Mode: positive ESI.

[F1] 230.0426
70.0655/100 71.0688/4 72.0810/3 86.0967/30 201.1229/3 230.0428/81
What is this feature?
Probably not a sample metabolite as such: iron adduct ion, FeC9H18OS+. A better scan would help confirm this. RT 95 s.

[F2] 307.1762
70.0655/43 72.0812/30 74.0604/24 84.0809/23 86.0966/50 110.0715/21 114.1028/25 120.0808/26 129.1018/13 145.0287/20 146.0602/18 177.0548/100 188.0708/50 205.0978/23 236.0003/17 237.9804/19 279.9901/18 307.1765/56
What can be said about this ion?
Likely Feruloyl agmatine, COc1cc(C=CC(=O)NCCCCNC(=N)N)ccc1O or a close isomer (C15H22N4O3, [M+H]+). RT 105 s.
Structure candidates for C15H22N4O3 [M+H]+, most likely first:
- Feruloyl agmatine, COc1cc(C=CC(=O)NCCCCNC(=N)N)ccc1O (0.33)
- other (0.67)

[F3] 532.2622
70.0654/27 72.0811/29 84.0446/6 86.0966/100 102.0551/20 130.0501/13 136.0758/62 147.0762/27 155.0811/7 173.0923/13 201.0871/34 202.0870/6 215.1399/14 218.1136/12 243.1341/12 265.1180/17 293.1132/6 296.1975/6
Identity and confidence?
Best ion formula, uncertain: C22H38N5O10+. RT 98 s.

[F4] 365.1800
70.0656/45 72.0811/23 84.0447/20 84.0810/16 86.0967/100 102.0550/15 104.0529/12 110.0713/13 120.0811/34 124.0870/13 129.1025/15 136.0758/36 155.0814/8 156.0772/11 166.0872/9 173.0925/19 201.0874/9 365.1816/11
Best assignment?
C15H26N4NaO5+; most likely C15H26N4O5 as [M+Na]+. No structure assigned. This ion alone may not settle the call. RT 95 s.

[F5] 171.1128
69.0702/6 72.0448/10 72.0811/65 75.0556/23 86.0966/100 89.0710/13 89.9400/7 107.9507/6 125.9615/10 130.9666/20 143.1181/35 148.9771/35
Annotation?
Losses from the precursor: CO to 143.1181. C8H15N2O2+; most likely C8H14N2O2 as [M+H]+. No structure assigned. RT 101 s.
Structure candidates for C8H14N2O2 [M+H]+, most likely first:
- 2-methyl-5-propan-2-yl-2,5-dihydropyrazine-3,6-diol, CC1N=C(O)C(C(C)C)N=C1O (0.13)
- 3-(2-methylpropyl)piperazine-2,5-dione, CC(C)CC1NC(=O)CNC1=O (0.04)
- other (0.83)

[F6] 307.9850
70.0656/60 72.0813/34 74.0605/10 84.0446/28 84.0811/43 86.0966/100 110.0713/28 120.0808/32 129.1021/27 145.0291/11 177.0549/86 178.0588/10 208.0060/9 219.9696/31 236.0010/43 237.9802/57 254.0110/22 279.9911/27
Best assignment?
Probably not a sample metabolite as such: iron adduct ion, FeC11H10NO6+. A better scan would help confirm this. RT 103 s.

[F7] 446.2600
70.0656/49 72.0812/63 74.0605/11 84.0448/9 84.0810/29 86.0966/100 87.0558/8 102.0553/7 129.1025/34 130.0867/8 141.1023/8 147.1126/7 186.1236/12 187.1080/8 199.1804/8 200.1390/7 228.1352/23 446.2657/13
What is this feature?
C19H36N5O7+; most likely C19H35N5O7 as [M+H]+. No structure assigned. A better scan would help confirm this. RT 90 s.
Structure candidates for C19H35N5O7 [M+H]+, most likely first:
- CC(C)CC(NC(=O)C(CO)NC(=O)C(CCC(N)=O)NC(=O)C(N)C(C)C)C(=O)O (in silico) (0.08)
- CCC(C)C(NC(=O)C(CO)NC(=O)C(CCC(N)=O)NC(=O)C(N)C(C)C)C(=O)O (in silico) (0.04)
- other (0.88)

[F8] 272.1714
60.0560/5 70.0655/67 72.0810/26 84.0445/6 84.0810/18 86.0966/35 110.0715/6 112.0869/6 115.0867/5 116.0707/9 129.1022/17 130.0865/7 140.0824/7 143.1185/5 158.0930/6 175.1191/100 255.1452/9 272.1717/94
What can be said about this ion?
Tentatively Prolylarginine, N=C(N)NCCCC(NC(=O)C1CCCN1)C(=O)O or a related isomer (C11H21N5O3, [M+H]+). A better scan would help confirm this. RT 100 s.
Structure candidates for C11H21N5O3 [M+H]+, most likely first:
- Prolylarginine, N=C(N)NCCCC(NC(=O)C1CCCN1)C(=O)O (0.51)
- other (0.49)

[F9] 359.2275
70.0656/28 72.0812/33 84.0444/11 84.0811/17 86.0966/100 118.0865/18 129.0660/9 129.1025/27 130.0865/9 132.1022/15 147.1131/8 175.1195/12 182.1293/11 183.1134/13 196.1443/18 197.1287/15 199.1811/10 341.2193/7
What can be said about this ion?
Tentatively Gln-Val-Leu, CC(C)CC(NC(=O)C(NC(=O)C(N)CCC(N)=O)C(C)C)C(=O)O or a related isomer (C16H30N4O5, [M+H]+). RT 96 s.
Structure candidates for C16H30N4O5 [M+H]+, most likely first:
- Gln-Val-Leu, CC(C)CC(NC(=O)C(NC(=O)C(N)CCC(N)=O)C(C)C)C(=O)O (0.18)
- Gln-Val-Ile, CCC(C)C(NC(=O)C(NC(=O)C(N)CCC(N)=O)C(C)C)C(=O)O (0.10)
- Gln-Leu-Val, CC(C)CC(NC(=O)C(N)CCC(N)=O)C(=O)NC(C(=O)O)C(C)C (0.05)
- other (0.67)

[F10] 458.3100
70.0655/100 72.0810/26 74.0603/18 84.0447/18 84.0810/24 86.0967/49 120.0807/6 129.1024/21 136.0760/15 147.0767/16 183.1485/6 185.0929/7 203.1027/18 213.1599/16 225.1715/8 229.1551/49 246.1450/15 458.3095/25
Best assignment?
Best ion formula, uncertain: C20H40N7O5+. RT 97 s.

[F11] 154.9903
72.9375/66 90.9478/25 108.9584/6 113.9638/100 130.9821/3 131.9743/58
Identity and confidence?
Reads as inorganic or metal-containing ion. RT 104 s.

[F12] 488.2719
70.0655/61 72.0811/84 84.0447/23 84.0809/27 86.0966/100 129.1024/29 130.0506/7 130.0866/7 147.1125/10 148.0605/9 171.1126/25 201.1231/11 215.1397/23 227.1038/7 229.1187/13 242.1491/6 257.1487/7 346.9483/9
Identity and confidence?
Best ion formula, uncertain: C21H38N5O8+. RT 97 s.

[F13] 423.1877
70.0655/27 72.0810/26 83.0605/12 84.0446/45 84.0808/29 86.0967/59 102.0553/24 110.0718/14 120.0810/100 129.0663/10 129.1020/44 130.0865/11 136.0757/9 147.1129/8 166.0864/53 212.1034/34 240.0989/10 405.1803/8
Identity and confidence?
C19H27N4O7+; most likely C19H26N4O7 as [M+H]+. No structure assigned. RT 88 s.
Structure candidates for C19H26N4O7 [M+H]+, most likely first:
- Gln-Glu-Phe, NC(=O)CCC(N)C(=O)NC(CCC(=O)O)C(=O)NC(Cc1ccccc1)C(=O)O (0.27)
- Glu-Gln-Phe, NC(=O)CCC(NC(=O)C(N)CCC(=O)O)C(=O)NC(Cc1ccccc1)C(=O)O (0.10)
- other (0.63)

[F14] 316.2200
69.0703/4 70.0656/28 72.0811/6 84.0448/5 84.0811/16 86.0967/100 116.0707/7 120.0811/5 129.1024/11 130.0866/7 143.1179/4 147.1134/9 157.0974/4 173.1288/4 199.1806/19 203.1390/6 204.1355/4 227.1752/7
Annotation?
By mass alone: 147.1134 C6H15N2O2+, 116.0707 C5H10NO2+, 86.0967 C5H12N+, 84.0811 C5H10N+, 70.0656 C4H8N+. RT 86 s.

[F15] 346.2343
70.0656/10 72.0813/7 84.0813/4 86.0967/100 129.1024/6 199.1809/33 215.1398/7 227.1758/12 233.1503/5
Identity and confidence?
Tentatively Leu-Leu-Thr, CC(C)CC(N)C(=O)NC(CC(C)C)C(=O)NC(C(=O)O)C(C)O or a related isomer (C16H31N3O5, [M+H]+). Likely class: Polypeptides. RT 87 s.

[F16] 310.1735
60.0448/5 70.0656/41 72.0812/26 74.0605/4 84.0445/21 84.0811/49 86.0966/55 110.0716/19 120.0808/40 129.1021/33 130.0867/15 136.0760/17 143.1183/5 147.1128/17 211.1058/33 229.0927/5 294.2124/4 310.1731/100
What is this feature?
Best ion formula, uncertain: C13H25N3NaO4+. RT 105 s.

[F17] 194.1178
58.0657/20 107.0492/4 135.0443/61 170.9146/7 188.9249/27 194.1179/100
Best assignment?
Losses from the precursor: C3H9N to 135.0443. Tentatively (4-carboxyphenyl)methyl-trimethylazanium, C[N+](C)(C)Cc1ccc(C(=O)O)cc1 or a related isomer (C11H16NO2, [M]+). RT 85 s.
Structure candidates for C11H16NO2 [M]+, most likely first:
- (4-carboxyphenyl)methyl-trimethylazanium, C[N+](C)(C)Cc1ccc(C(=O)O)cc1 (0.43)
- (3-carboxyphenyl)methyl-trimethylazanium, C[N+](C)(C)Cc1cccc(C(=O)O)c1 (0.03)
- other (0.54)

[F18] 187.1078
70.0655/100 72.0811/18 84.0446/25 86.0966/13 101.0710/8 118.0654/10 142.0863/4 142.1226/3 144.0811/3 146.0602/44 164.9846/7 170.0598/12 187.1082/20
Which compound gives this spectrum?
Tentatively H-pro-ala-oh, CC(NC(=O)C1CCCN1)C(=O)O or a related isomer (C8H14N2O3, [M+H]+). RT 97 s.
Structure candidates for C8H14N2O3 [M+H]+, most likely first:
- H-pro-ala-oh, CC(NC(=O)C1CCCN1)C(=O)O (0.61)
- other (0.39)

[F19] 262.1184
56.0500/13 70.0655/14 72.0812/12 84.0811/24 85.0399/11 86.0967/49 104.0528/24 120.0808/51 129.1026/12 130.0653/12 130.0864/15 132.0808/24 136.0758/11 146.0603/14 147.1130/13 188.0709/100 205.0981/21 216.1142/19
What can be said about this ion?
Losses from the precursor: CH2O2 to 216.1142. Likely Glycyl-tryptophan, NCC(=O)NC(Cc1c[nH]c2ccccc12)C(=O)O or a close isomer (C13H15N3O3, [M+H]+). RT 88 s.
Structure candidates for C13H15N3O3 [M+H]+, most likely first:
- Glycyl-tryptophan, NCC(=O)NC(Cc1c[nH]c2ccccc12)C(=O)O (0.74)
- other (0.26)

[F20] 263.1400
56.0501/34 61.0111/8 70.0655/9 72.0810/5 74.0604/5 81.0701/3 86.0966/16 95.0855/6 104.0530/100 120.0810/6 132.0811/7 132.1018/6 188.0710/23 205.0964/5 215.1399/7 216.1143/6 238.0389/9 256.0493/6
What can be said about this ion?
The ion is C14H19N2O3+. A better scan would help confirm this. Much of the strong signal is not assigned to this ion. RT 96 s.

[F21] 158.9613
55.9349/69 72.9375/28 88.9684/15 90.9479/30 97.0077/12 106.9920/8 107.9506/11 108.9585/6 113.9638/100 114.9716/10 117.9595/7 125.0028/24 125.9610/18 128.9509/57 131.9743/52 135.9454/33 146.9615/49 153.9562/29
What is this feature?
Reads as inorganic or metal-containing ion. RT 99 s.

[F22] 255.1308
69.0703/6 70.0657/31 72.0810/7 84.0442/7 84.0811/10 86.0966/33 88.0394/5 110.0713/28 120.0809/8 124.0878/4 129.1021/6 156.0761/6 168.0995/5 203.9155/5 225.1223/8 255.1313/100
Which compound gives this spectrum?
C10H20N2NaO4+; most likely C10H20N2O4 as [M+Na]+. No structure assigned. This ion alone may not settle the call. RT 98 s.

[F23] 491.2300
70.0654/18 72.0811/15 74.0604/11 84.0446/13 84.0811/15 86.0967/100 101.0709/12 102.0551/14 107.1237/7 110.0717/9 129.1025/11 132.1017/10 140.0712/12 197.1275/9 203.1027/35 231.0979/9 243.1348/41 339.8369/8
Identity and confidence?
By mass alone: 102.0551 C4H8NO2+, 86.0967 C5H12N+, 84.0811 C5H10N+, 72.0811 C4H10N+, 70.0654 C4H8N+. RT 80 s.

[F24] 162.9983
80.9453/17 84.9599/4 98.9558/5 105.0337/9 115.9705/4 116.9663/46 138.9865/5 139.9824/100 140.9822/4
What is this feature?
Reads as inorganic or metal-containing ion. RT 82 s.

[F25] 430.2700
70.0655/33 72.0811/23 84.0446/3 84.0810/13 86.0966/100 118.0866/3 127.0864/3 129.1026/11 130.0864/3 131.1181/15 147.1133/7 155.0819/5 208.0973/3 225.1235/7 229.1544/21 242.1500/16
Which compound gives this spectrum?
By mass alone: 131.1181 C6H15N2O+, 86.0966 C5H12N+, 84.0810 C5H10N+, 72.0811 C4H10N+, 70.0655 C4H8N+. Candidate ion formulas, none certain: C24H36N3O4+ (score 0.65, explains 98%). If right, neutral C24H35N3O4, [M+H]+. RT 95 s.

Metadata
Species: Mus musculus
Instrument: Q Exactive
Study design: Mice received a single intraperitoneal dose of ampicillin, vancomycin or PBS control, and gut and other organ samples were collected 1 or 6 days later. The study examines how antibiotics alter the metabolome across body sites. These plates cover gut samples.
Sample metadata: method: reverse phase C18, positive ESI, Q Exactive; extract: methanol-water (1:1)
Title: ABX 3D Mouse Plates 1-16
